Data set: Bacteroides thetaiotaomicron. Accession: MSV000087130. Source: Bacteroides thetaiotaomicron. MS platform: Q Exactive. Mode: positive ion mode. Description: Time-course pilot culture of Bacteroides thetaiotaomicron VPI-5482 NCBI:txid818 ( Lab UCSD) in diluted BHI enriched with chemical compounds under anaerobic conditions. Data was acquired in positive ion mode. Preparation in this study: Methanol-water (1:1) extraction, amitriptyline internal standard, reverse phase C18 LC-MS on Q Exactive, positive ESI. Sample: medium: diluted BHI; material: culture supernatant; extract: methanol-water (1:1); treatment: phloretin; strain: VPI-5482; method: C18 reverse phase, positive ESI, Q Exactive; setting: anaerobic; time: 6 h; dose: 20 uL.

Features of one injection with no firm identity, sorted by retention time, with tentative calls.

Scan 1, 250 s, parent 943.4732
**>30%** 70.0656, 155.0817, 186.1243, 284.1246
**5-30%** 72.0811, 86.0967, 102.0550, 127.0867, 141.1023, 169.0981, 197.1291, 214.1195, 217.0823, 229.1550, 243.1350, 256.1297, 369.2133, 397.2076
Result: Ion C40H67N10O16+, likely [M+H]+ of C40H66N10O16; structure open.
Annotated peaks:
- 70.0656 C4H8N+
- 72.0811 C4H10N+
- 86.0967 C5H12N+
- 102.0550 C4H8NO2+
- 127.0867 C6H11N2O+
- 141.1023 C7H13N2O+
- 155.0817 C7H11N2O2+
- 169.0981 C8H13N2O2+
- 186.1243 C8H16N3O2+
- 197.1291 C10H17N2O2+
- 214.1195 C9H16N3O3+
- 217.0823 C8H13N2O5+
- 229.1550 C11H21N2O3+

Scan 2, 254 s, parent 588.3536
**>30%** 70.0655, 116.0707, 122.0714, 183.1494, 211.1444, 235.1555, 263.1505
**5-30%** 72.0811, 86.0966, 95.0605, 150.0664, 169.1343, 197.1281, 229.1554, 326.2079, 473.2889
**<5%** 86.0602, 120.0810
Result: Ion formula probably C29H46N7O6+. This scan alone may not settle the call.
Annotated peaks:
- 70.0655 C4H8N+
- 72.0811 C4H10N+
- 86.0602 C4H8NO+
- 86.0966 C5H12N+
- 95.0605 C5H7N2+
- 116.0707 C5H10NO2+
- 120.0810 C8H10N+
- 122.0714 C6H8N3+
- 150.0664 C7H8N3O+
- 169.1343 C9H17N2O+
- 183.1494 C10H19N2O+
- 197.1281 C10H17N2O2+
- 211.1444 C11H19N2O2+
- 229.1554 C11H21N2O3+
- 235.1555 C12H19N4O+
- 263.1505 C13H19N4O2+

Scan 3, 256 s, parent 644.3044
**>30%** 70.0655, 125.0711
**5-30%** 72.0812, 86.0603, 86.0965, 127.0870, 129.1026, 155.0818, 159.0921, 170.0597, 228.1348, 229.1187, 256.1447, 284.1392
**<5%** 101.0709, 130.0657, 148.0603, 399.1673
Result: Ion C30H42N7O9+, likely [M+H]+ of C30H41N7O9; structure open.
Annotated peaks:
- 70.0655 C4H8N+
- 72.0812 C4H10N+
- 86.0603 C4H8NO+
- 86.0965 C5H12N+
- 101.0709 C4H9N2O+
- 125.0711 C6H9N2O+
- 127.0870 C6H11N2O+
- 129.1026 C6H13N2O+
- 130.0657 C9H8N+
- 148.0603 C5H10NO4+
- 155.0818 C7H11N2O2+
- 159.0921 C10H11N2+
- 170.0597 C11H8NO+
- 228.1348 C10H18N3O3+
- 229.1187 C10H17N2O4+
- 256.1447 C15H18N3O+
- 284.1392 C16H18N3O2+
- 399.1673 C20H23N4O5+
Ranked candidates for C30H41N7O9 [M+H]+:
- CC(C)C(NC(=O)C(CCC(N)=O)NC(=O)C(CC(=O)O)NC(=O)C(Cc1c[nH]c2ccccc12)NC(=O)C1CCCN1)C(=O)O (in silico) (0.19)
- none of these (0.81)

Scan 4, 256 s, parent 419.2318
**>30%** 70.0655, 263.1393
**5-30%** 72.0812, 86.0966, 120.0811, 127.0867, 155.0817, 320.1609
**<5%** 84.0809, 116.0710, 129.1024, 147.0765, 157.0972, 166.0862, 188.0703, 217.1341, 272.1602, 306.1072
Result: Ion formula probably C18H35N4O5S+. This spectrum alone may not be enough to confirm it.
Annotated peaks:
- 70.0655 C4H8N+
- 72.0812 C4H10N+
- 86.0966 C5H12N+
- 120.0811 C8H10N+
- 127.0867 C6H11N2O+
- 155.0817 C7H11N2O2+

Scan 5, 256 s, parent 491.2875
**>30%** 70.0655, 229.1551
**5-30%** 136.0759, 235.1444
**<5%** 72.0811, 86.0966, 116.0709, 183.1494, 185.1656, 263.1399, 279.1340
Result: Ion formula probably C25H39N4O6+.
Annotated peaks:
- 70.0655 C4H8N+
- 136.0759 C8H10NO+
- 229.1551 C11H21N2O3+
- 235.1444 C13H19N2O2+

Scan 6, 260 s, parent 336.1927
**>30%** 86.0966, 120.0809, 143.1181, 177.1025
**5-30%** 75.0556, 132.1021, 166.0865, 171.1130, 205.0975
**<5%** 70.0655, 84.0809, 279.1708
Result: [M+H]+ of C17H25N3O4; a weak lead is Gly-Leu-Phe, CC(C)CC(NC(=O)CN)C(=O)NC(Cc1ccccc1)C(=O)O or something close to it.
Annotated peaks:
- 75.0556 C2H7N2O+
- 86.0966 C5H12N+
- 120.0809 C8H10N+
- 132.1021 C6H14NO2+
- 143.1181 C7H15N2O+ loss of C10H11NO3
- 166.0865 C9H12NO2+ loss of C8H14N2O2
- 171.1130 C8H15N2O2+ loss of C9H11NO2
- 177.1025 C10H13N2O+ loss of C7H13NO3
- 205.0975 C11H13N2O2+ loss of C6H13NO2
Ranked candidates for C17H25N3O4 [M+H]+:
- Gly-Leu-Phe, CC(C)CC(NC(=O)CN)C(=O)NC(Cc1ccccc1)C(=O)O (0.29)
- Gly-Phe-Leu, CC(C)CC(NC(=O)C(Cc1ccccc1)NC(=O)CN)C(=O)O (0.05)
- Gly-Phe-Ile, CCC(C)C(NC(=O)C(Cc1ccccc1)NC(=O)CN)C(=O)O (0.05)
- Gly-Ile-Phe, CCC(C)C(NC(=O)CN)C(=O)NC(Cc1ccccc1)C(=O)O (0.05)
- none of these (0.56)

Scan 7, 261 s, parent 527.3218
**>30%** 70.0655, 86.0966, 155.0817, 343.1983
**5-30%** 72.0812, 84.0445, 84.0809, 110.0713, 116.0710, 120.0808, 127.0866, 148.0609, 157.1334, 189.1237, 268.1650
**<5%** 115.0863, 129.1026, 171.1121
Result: Ion C24H43N6O7+, likely [M+H]+ of C24H42N6O7; structure open. Likely class: Polypeptides.
Annotated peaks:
- 70.0655 C4H8N+
- 72.0812 C4H10N+
- 84.0445 C4H6NO+
- 84.0809 C5H10N+
- 86.0966 C5H12N+
- 110.0713 C5H8N3+
- 115.0863 C5H11N2O+
- 116.0710 C5H10NO2+
- 120.0808 C8H10N+
- 127.0866 C6H11N2O+
- 129.1026 C6H13N2O+
- 148.0609 C5H10NO4+
- 155.0817 C7H11N2O2+
- 157.1334 C8H17N2O+
- 171.1121 C8H15N2O2+
- 189.1237 C8H17N2O3+
- 268.1650 C13H22N3O3+
- 343.1983 C15H27N4O5+ loss of C9H16N2O2

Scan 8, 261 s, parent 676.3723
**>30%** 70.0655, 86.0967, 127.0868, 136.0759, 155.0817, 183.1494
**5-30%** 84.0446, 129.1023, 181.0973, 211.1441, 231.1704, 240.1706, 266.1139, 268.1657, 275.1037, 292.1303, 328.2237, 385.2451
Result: By mass alone: 155.0817 C7H11N2O2+, 136.0759 C8H10NO+, 129.1023 C6H13N2O+, 127.0868 C6H11N2O+, 86.0967 C5H12N+, 84.0446 C4H6NO+, 70.0655 C4H8N+. No formula scored well. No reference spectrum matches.

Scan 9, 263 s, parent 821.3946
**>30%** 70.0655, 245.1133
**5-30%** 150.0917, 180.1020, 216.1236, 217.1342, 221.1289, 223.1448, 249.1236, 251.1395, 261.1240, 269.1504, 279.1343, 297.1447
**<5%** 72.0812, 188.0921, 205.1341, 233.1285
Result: Ion formula probably C38H57N6O14+.
Annotated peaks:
- 70.0655 C4H8N+
- 150.0917 C9H12NO+
- 180.1020 C10H14NO2+
- 205.1341 C12H17N2O+
- 216.1236 C10H18NO4+
- 217.1342 C13H17N2O+
- 221.1289 C12H17N2O2+
- 223.1448 C12H19N2O2+
- 245.1133 C10H17N2O5+
- 249.1236 C13H17N2O3+
- 251.1395 C13H19N2O3+
- 261.1240 C14H17N2O3+
- 279.1343 C14H19N2O4+
- 297.1447 C14H21N2O5+

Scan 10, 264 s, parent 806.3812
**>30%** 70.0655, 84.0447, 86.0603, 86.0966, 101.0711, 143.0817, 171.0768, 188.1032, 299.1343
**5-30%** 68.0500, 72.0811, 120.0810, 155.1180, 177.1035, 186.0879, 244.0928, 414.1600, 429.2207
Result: By mass alone: 171.0768 C7H11N2O3+, 155.1180 C8H15N2O+, 143.0817 C6H11N2O2+, 120.0810 C8H10N+, 101.0711 C4H9N2O+, 86.0966 C5H12N+, 86.0603 C4H8NO+, 84.0447 C4H6NO+, 72.0811 C4H10N+, 70.0655 C4H8N+, 68.0500 C4H6N+. No formula scored well. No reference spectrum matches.

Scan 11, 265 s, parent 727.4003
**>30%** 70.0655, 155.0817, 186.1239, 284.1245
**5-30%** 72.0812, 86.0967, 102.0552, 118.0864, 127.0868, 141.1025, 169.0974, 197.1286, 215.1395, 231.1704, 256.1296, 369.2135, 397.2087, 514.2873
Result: Ion formula probably C32H55N8O11+.
Annotated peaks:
- 70.0655 C4H8N+
- 72.0812 C4H10N+
- 86.0967 C5H12N+
- 102.0552 C4H8NO2+
- 118.0864 C5H12NO2+
- 127.0868 C6H11N2O+
- 141.1025 C7H13N2O+
- 155.0817 C7H11N2O2+
- 169.0974 C8H13N2O2+
- 186.1239 C8H16N3O2+
- 197.1286 C10H17N2O2+
- 215.1395 C10H19N2O3+
- 231.1704 C11H23N2O3+
- 256.1296 C11H18N3O4+
- 514.2873 C23H40N5O8+

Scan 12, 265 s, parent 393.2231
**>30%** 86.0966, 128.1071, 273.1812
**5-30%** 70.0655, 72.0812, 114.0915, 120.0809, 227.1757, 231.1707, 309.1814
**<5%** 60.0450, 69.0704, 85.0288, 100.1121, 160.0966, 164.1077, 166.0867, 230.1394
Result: Ion C17H33N2O8+, likely [M+H]+ of C17H32N2O8; structure open. Likely class: Carboxylic acids and derivatives.
Annotated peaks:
- 70.0655 C4H8N+
- 72.0812 C4H10N+
- 86.0966 C5H12N+
- 100.1121 C6H14N+
- 114.0915 C6H12NO+
- 120.0809 C8H10N+
- 128.1071 C7H14NO+
- 160.0966 C7H14NO3+
- 227.1757 C12H23N2O2+ loss of C5H10O6
- 230.1394 C11H20NO4+ loss of C6H13NO4
- 231.1707 C11H23N2O3+ loss of C6H10O5
- 273.1812 C13H25N2O4+ loss of C4H8O4
- 309.1814 C16H25N2O4+ loss of CH8O4

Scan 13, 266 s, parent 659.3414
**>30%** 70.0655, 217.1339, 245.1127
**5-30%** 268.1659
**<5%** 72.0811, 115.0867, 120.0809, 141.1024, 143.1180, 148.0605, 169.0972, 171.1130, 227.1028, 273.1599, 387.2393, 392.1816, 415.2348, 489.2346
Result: Likely CC(NC(=O)C(N)C(C)C)C(=O)N1CCCC1C(=O)NC(Cc1ccccc1)C(=O)N1CCCC1C(=O)NC(CCC(=O)O)C(=O)O or a close isomer (C32H46N6O9, [M+H]+). Likely class: Carboxylic acids and derivatives.
Annotated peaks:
- 70.0655 C4H8N+
- 72.0811 C4H10N+
- 120.0809 C8H10N+
- 171.1130 C8H15N2O2+
- 217.1339 C13H17N2O+
- 245.1127 C10H17N2O5+
- 268.1659 C13H22N3O3+
Ranked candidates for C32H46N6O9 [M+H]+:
- CC(NC(=O)C(N)C(C)C)C(=O)N1CCCC1C(=O)NC(Cc1ccccc1)C(=O)N1CCCC1C(=O)NC(CCC(=O)O)C(=O)O (0.74)
- none of these (0.26)

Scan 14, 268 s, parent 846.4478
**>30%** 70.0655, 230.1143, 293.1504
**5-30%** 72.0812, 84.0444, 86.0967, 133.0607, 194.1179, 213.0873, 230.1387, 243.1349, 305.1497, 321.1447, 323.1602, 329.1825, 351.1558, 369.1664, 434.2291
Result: By mass alone: 86.0967 C5H12N+, 84.0444 C4H6NO+, 72.0812 C4H10N+, 70.0655 C4H8N+. No formula scored well. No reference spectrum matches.

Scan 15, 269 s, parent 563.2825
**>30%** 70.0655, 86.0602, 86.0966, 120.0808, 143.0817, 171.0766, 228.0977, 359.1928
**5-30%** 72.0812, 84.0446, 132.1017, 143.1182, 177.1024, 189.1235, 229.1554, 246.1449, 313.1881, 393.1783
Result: Ion C26H39N6O8+, likely [M+H]+ of C26H38N6O8; structure open. This scan alone may not settle the call.
Annotated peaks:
- 70.0655 C4H8N+
- 72.0812 C4H10N+
- 84.0446 C4H6NO+
- 86.0602 C4H8NO+
- 86.0966 C5H12N+
- 120.0808 C8H10N+
- 132.1017 C6H14NO2+
- 143.0817 C6H11N2O2+
- 143.1182 C7H15N2O+
- 171.0766 C7H11N2O3+
- 177.1024 C10H13N2O+
- 189.1235 C8H17N2O3+
- 228.0977 C9H14N3O4+
- 229.1554 C11H21N2O3+
- 246.1449 C10H20N3O4+
- 313.1881 C14H25N4O4+
- 359.1928 C15H27N4O6+
- 393.1783 C18H25N4O6+ loss of C8H14N2O2

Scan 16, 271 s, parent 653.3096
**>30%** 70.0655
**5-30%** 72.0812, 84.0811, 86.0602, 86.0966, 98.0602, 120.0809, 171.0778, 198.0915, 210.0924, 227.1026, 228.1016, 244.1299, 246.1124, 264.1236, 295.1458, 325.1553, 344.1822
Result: By mass alone: 120.0809 C8H10N+, 98.0602 C5H8NO+, 86.0966 C5H12N+, 86.0602 C4H8NO+, 84.0811 C5H10N+, 72.0812 C4H10N+, 70.0655 C4H8N+. No formula scored well. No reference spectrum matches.

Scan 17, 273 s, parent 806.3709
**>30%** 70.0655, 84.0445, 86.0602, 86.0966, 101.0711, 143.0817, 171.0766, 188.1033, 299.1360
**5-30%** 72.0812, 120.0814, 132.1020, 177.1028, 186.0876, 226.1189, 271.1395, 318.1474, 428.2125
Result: By mass alone: 171.0766 C7H11N2O3+, 143.0817 C6H11N2O2+, 132.1020 C6H14NO2+, 120.0814 C8H10N+, 101.0711 C4H9N2O+, 86.0966 C5H12N+, 86.0602 C4H8NO+, 84.0445 C4H6NO+, 72.0812 C4H10N+, 70.0655 C4H8N+. No formula scored well. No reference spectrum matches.

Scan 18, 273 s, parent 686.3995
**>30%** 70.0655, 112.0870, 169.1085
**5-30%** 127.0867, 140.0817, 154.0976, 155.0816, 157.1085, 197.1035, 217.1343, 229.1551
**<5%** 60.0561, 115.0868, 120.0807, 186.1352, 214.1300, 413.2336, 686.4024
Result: [M+H]+ of C33H51N9O7; a weak lead is CCC(C)C(NC(=O)C1CCCN1C(=O)C(Cc1ccccc1)NC(=O)C1CCCN1C(=O)CNC(=O)C(N)CCCNC(=N)N)C(=O)O or something close to it. Likely class: Polypeptides.
Annotated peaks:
- 70.0655 C4H8N+
- 112.0870 C5H10N3+
- 115.0868 C5H11N2O+
- 120.0807 C8H10N+
- 127.0867 C6H11N2O+
- 140.0817 C6H10N3O+
- 154.0976 C7H12N3O+
- 155.0816 C7H11N2O2+
- 157.1085 C6H13N4O+
- 169.1085 C7H13N4O+
- 197.1035 C8H13N4O2+
- 217.1343 C13H17N2O+
- 229.1551 C11H21N2O3+
- 686.4024 C33H52N9O7+ precursor
Ranked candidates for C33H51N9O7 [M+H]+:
- CCC(C)C(NC(=O)C1CCCN1C(=O)C(Cc1ccccc1)NC(=O)C1CCCN1C(=O)CNC(=O)C(N)CCCNC(=N)N)C(=O)O (0.60)
- none of these (0.40)

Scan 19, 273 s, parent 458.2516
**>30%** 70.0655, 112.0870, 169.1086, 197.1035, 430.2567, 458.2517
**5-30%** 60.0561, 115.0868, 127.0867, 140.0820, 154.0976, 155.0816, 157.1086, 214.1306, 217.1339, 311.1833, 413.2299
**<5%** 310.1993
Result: Ion formula probably C22H32N7O4+. Likely class: Carboxylic acids and derivatives.
Annotated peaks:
- 70.0655 C4H8N+
- 112.0870 C5H10N3+
- 115.0868 C5H11N2O+
- 127.0867 C6H11N2O+
- 140.0820 C6H10N3O+
- 154.0976 C7H12N3O+
- 155.0816 C7H11N2O2+
- 157.1086 C6H13N4O+
- 169.1086 C7H13N4O+
- 197.1035 C8H13N4O2+
- 214.1306 C8H16N5O2+
- 217.1339 C13H17N2O+
- 310.1993 C13H24N7O2+ loss of C9H8O2
- 311.1833 C13H23N6O3+ loss of C9H9NO
- 413.2299 C21H29N6O3+ loss of CH3NO
- 430.2567 C21H32N7O3+ loss of CO
- 458.2517 C22H32N7O4+ precursor
Ranked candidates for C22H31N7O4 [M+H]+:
- N=C(N)NCCCC1NC(=O)CNC(=O)C2CCCN2C(=O)C(Cc2ccccc2)NC1=O (in silico) (0.08)
- N=C(N)NCCCC1NC(=O)C(Cc2ccccc2)NC(=O)C2CCCN2C(=O)CNC1=O (in silico) (0.04)
- none of these (0.88)

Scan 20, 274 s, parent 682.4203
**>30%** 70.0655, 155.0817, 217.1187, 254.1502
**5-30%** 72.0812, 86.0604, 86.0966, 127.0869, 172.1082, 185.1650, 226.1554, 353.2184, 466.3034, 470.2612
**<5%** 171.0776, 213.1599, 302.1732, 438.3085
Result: By mass alone: 172.1082 C7H14N3O2+, 155.0817 C7H11N2O2+, 127.0869 C6H11N2O+, 86.0966 C5H12N+, 86.0604 C4H8NO+, 72.0812 C4H10N+, 70.0655 C4H8N+. No formula scored well. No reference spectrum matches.

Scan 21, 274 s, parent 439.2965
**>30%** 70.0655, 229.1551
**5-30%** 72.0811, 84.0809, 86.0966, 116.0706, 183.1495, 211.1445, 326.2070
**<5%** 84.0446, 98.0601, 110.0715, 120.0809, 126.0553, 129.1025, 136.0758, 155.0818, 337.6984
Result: Ranked ion formulas (unconfirmed): C27H39N2O3+ (score 0.73, explains 89%). If right, neutral C27H38N2O3, [M+H]+. Under C27H39N2O3+: assigned ions: 229.1551 C11H21N2O3+, 211.1445 C11H19N2O2+, 183.1495 C10H19N2O+, 129.1025 C6H13N2O+, 116.0706 C5H10NO2+, 86.0966 C5H12N+, 84.0809 C5H10N+, 72.0811 C4H10N+, 70.0655 C4H8N+. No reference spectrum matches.

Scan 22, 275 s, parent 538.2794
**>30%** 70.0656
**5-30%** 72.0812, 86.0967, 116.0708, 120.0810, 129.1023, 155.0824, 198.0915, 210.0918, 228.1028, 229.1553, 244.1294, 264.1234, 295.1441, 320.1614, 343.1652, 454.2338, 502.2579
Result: Ion formula probably C26H40N3O9+.
Annotated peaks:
- 70.0656 C4H8N+
- 72.0812 C4H10N+
- 86.0967 C5H12N+
- 116.0708 C5H10NO2+
- 120.0810 C8H10N+
- 129.1023 C6H13N2O+
- 155.0824 C7H11N2O2+
- 198.0915 C13H12NO+
- 210.0918 C14H12NO+
- 228.1028 C14H14NO2+
- 229.1553 C11H21N2O3+
- 244.1294 C10H18N3O4+
- 264.1234 C14H18NO4+
- 295.1441 C18H19N2O2+
- 320.1614 C16H22N3O4+
- 343.1652 C19H23N2O4+ loss of C7H17NO5
- 454.2338 C25H32N3O5+ loss of CH8O4
Ranked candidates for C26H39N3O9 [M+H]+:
- CC(C)CC(NC(=O)C1CCCN1C(=O)C(Cc1ccccc1)NCC(=O)C(O)C(O)C(O)CO)C(=O)O (in silico) (0.06)
- CCC(C)C(NC(=O)C1CCCN1C(=O)C(Cc1ccccc1)NCC(=O)C(O)C(O)C(O)CO)C(=O)O (in silico) (0.05)
- none of these (0.89)

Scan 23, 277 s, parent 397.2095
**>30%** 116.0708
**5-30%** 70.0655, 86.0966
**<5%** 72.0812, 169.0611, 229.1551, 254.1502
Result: Ion C18H29N4O6+, likely [M+H]+ of C18H28N4O6; structure open. Likely class: Polypeptides.
Annotated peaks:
- 70.0655 C4H8N+
- 86.0966 C5H12N+
- 116.0708 C5H10NO2+
Ranked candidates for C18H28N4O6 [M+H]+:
- CC(C)CC(NC(=O)CNC(=O)C1CCC(=O)N1)C(=O)N1CCCC1C(=O)O (in silico) (0.14)
- CCC(C)C(NC(=O)CNC(=O)C1CCC(=O)N1)C(=O)N1CCCC1C(=O)O (in silico) (0.06)
- none of these (0.80)

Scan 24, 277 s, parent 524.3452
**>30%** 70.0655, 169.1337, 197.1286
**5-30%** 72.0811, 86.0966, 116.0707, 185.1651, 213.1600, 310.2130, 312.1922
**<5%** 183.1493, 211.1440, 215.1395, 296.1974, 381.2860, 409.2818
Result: [M+H]+ of C26H45N5O6; a weak lead is CC(C)CC(NC(=O)C(N)C(C)C)C(=O)N1CCCC1C(=O)NC(C(=O)N1CCCC1C(=O)O)C(C)C or something close to it. Likely class: Polypeptides.
Annotated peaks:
- 70.0655 C4H8N+
- 72.0811 C4H10N+
- 86.0966 C5H12N+
- 116.0707 C5H10NO2+
- 169.1337 C9H17N2O+
- 185.1651 C10H21N2O+
- 197.1286 C10H17N2O2+
- 213.1600 C11H21N2O2+
- 310.2130 C16H28N3O3+
- 312.1922 C15H26N3O4+
Ranked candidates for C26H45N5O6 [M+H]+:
- CC(C)CC(NC(=O)C(N)C(C)C)C(=O)N1CCCC1C(=O)NC(C(=O)N1CCCC1C(=O)O)C(C)C (0.61)
- CCC(C)C(NC(=O)C(N)C(C)C)C(=O)N1CCCC1C(=O)NC(C(=O)N1CCCC1C(=O)O)C(C)C (in silico) (0.03)
- none of these (0.36)

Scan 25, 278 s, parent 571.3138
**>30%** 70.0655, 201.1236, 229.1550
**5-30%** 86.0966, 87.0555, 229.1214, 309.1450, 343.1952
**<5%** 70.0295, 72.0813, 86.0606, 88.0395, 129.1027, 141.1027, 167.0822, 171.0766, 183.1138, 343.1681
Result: By mass alone: 87.0555 C3H7N2O+, 86.0966 C5H12N+, 70.0655 C4H8N+. Ranked ion formulas (unconfirmed): C30H43N4O7+ (score 0.08, explains 93%). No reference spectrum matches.
